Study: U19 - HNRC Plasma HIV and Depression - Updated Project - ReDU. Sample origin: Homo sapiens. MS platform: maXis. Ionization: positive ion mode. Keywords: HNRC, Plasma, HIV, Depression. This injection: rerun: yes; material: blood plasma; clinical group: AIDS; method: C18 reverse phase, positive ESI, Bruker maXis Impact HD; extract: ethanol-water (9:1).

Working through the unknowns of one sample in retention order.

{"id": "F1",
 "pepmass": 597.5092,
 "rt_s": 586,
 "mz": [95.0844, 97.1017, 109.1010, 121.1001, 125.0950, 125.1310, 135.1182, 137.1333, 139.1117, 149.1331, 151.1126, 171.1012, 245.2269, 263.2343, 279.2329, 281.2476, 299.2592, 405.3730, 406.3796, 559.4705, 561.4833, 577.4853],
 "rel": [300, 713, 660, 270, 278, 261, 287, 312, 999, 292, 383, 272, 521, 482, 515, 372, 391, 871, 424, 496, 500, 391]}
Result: Tentative composition C36H69O6+. This scan alone may not settle the call. Estimated probability 0.89.

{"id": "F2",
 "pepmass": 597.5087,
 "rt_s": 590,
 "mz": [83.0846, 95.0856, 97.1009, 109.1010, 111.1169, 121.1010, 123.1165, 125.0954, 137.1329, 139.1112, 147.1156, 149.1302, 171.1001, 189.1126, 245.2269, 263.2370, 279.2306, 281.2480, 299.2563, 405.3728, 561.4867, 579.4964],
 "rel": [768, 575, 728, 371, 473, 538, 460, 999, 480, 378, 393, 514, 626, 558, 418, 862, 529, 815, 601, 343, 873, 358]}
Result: Losses from the precursor: H2O to 579.4964, 2 H2O to 561.4867. Tentative composition C36H69O6+. This scan alone may not settle the call. Estimated probability 0.89.

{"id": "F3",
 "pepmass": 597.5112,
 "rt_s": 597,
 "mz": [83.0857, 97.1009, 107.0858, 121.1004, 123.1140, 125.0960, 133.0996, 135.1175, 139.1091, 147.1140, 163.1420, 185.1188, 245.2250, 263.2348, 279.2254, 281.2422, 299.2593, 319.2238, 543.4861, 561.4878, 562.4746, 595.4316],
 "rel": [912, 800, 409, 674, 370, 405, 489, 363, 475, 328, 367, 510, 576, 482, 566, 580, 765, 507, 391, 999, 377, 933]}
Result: Losses from the precursor: 2 H2O to 561.4878. Tentative composition C36H69O6+. This scan alone may not settle the call.

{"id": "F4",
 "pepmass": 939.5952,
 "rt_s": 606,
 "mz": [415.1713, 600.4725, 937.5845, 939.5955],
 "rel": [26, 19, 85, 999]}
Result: Tentative composition C49H89NaO13P+. This scan alone may not settle the call.

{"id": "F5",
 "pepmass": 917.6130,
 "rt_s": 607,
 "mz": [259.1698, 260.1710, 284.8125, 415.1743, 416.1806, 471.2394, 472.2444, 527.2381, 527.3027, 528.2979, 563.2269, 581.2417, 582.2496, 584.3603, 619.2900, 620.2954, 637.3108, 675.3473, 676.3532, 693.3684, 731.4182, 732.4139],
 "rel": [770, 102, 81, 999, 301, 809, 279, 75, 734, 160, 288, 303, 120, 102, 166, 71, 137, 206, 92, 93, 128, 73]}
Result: Probably PI 40:3, C49H89O13P, as [M+H]+. Another ion of the same compound would help confirm this. Estimated probability 0.73.

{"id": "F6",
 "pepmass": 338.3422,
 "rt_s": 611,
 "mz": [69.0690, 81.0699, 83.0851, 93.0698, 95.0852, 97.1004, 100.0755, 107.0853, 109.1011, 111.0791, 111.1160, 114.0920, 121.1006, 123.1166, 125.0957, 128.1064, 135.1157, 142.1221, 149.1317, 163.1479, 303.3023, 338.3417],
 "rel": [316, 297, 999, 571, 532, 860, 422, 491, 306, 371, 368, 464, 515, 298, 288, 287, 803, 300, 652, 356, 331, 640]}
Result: Fragments: 149.1317 C11H17+, 135.1157 C10H15+, 97.1004 C7H13+, 83.0851 C6H11+. C22H44NO+; most likely C22H43NO as [M+H]+. No structure assigned. Estimated probability 0.96.

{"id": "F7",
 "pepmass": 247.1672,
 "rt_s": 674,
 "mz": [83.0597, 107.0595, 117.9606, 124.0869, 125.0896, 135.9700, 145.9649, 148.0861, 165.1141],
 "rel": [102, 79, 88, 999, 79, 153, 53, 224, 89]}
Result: Peaks explained: 165.1141 C8H13N4+, 148.0861 C8H10N3+, 124.0869 C6H10N3+, 83.0597 C4H7N2+. Tentative composition C12H19N6+. Estimated probability 0.74.

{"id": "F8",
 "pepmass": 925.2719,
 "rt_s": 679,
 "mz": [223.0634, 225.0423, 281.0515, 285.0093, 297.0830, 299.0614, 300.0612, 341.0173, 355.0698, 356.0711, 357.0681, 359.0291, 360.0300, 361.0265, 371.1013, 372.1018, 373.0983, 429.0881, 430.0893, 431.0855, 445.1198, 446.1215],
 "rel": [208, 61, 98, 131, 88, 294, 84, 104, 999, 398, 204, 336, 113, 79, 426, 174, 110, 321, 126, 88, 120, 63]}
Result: Reads as siloxane background ion. Estimated probability 0.95.
